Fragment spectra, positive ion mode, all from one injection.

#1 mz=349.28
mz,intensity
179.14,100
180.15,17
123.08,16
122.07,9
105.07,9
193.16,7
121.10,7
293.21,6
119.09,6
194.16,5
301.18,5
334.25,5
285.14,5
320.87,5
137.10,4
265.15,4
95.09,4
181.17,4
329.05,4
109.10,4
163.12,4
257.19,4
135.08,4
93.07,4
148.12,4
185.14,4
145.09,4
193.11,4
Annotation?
C22H37O3+; most likely C22H36O3 as [M+H]+. No structure assigned. A better scan would help confirm this. Eluted at 422 s.
Candidates for C22H36O3 [M+H]+, with the chance of each: 12,15-Epoxy-13,14-dimethyleicosa-10,12,14-trienoic acid, CCCCCc1oc(C=CCCCCCCCCC(=O)O)c(C)c1C (41%); 10-(4-octylfuran-3-yl)dec-8-enoic acid, CCCCCCCCc1cocc1CC=CCCCCCCC(=O)O (3%); other (56%)

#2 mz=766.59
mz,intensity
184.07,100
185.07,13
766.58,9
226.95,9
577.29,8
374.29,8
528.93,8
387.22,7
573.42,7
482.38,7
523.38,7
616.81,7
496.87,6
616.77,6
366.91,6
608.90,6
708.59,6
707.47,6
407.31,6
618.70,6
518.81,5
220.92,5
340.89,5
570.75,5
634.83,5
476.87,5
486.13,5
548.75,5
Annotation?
Tentative composition C43H81N3O6P+. Eluted at 515 s.

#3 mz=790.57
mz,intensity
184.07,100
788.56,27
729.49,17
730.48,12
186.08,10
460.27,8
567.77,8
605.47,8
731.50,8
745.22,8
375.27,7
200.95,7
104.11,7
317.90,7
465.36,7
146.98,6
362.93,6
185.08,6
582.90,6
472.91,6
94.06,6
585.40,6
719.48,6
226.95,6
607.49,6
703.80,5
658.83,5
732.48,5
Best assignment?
Tentative composition C46H81NO7P+. Eluted at 515 s.

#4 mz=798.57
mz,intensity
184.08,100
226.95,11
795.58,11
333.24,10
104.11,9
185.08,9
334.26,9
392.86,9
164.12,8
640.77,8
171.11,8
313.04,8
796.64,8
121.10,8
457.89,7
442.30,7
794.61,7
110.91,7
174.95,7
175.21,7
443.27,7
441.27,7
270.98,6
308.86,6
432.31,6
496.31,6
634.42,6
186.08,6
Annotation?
Tentatively the lipid PC 36:4;O (C44H80NO9P, [M+H]+). A better scan would help confirm this. Eluted at 515 s.

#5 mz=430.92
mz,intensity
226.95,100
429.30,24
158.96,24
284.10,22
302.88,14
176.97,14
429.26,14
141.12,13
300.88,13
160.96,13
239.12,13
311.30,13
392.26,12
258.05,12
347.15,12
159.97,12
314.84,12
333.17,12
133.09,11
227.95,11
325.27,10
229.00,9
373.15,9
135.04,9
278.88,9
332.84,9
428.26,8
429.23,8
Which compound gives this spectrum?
Likely inorganic or metal-containing ion. A better scan would help confirm this. Eluted at 541 s.

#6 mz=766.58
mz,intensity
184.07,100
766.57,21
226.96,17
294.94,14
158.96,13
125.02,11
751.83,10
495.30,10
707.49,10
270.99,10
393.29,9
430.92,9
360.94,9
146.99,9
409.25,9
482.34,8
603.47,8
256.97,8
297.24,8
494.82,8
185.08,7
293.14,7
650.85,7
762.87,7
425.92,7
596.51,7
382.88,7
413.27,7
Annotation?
Tentative composition C44H81NO7P+. A better scan would help confirm this. Eluted at 555 s.

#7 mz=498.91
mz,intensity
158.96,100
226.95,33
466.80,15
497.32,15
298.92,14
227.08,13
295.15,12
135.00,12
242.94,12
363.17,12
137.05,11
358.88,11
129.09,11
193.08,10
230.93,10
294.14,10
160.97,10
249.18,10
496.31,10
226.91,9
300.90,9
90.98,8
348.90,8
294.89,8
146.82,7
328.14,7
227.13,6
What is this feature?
Likely inorganic or metal-containing ion. A better scan would help confirm this. Eluted at 582 s.

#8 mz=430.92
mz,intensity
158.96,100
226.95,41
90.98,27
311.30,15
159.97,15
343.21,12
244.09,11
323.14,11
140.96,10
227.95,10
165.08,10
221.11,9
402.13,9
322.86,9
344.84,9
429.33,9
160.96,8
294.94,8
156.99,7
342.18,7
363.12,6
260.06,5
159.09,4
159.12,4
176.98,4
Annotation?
Likely inorganic or metal-containing ion. A better scan would help confirm this. Eluted at 617 s.

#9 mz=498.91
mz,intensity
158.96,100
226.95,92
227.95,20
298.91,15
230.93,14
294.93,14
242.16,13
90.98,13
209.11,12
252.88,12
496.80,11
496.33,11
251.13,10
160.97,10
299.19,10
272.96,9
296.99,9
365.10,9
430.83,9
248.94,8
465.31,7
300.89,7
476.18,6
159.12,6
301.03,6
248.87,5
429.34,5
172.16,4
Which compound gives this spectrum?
Likely inorganic or metal-containing ion. A better scan would help confirm this. Eluted at 617 s.

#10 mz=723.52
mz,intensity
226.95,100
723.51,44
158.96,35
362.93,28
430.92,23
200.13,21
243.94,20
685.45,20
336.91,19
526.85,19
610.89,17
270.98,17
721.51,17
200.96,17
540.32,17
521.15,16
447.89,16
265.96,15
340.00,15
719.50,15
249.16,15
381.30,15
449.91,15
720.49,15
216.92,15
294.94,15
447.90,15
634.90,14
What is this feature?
Tentative composition C41H73NO7P+. What was isolated is the M+1 isotope of that ion. Eluted at 619 s.

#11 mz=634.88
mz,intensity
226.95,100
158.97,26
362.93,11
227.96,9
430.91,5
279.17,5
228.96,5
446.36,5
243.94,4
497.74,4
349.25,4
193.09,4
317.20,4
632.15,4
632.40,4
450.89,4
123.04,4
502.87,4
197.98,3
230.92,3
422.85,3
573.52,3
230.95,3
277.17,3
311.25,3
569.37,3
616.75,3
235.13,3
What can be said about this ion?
Likely inorganic or metal-containing ion. A better scan would help confirm this. Eluted at 631 s.

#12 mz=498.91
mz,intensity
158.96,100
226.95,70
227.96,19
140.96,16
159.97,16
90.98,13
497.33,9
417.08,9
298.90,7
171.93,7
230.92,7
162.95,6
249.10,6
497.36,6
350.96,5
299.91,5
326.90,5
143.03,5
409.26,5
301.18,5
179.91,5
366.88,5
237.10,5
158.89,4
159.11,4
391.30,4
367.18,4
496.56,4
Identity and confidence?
Likely inorganic or metal-containing ion. Eluted at 648 s.

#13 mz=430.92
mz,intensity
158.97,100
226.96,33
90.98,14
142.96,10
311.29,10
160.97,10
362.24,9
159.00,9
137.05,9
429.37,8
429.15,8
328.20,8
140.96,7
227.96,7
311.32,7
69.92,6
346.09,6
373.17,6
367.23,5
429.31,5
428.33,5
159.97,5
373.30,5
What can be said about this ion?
Likely inorganic or metal-containing ion. A better scan would help confirm this. Eluted at 652 s.

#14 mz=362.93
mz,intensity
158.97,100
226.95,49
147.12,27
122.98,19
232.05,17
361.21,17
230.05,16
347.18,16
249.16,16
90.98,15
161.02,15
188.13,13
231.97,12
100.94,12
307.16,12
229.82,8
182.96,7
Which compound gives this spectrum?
Likely inorganic or metal-containing ion. A better scan would help confirm this. Eluted at 658 s.

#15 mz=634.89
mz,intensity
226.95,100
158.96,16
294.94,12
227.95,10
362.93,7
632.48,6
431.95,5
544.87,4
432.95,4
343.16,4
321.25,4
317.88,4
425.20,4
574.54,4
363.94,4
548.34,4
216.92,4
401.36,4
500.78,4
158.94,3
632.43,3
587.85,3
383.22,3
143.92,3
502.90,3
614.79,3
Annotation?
Likely inorganic or metal-containing ion. Eluted at 663 s.

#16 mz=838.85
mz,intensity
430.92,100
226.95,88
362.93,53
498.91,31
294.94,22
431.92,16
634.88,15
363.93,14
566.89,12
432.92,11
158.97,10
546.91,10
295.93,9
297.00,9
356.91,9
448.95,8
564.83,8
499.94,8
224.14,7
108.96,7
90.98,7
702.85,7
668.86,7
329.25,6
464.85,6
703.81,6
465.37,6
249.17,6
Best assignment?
Reads as salt cluster ion (C12H12O24Na13+). A better scan would help confirm this. Eluted at 670 s.

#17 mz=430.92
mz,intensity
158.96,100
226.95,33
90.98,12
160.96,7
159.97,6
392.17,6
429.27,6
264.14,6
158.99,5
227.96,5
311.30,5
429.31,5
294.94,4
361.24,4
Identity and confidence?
Likely inorganic or metal-containing ion. Eluted at 683 s.

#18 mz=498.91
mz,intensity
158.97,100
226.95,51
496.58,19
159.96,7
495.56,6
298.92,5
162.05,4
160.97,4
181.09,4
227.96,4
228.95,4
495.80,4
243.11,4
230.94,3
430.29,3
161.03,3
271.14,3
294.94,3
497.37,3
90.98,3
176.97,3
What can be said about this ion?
Likely inorganic or metal-containing ion. Eluted at 688 s.

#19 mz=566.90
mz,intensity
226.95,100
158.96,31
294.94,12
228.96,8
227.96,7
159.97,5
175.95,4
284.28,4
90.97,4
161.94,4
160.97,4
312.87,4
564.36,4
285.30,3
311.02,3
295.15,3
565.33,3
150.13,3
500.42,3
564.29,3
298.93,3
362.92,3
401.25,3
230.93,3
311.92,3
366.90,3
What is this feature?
Likely inorganic or metal-containing ion. Eluted at 693 s.

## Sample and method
Species: Acropora yongei
Acquired on: maXis
Method: C18 UPLC, positive ESI, maXis Q-TOF
Material: coral tissue extract
Extract: 70% methanol
Data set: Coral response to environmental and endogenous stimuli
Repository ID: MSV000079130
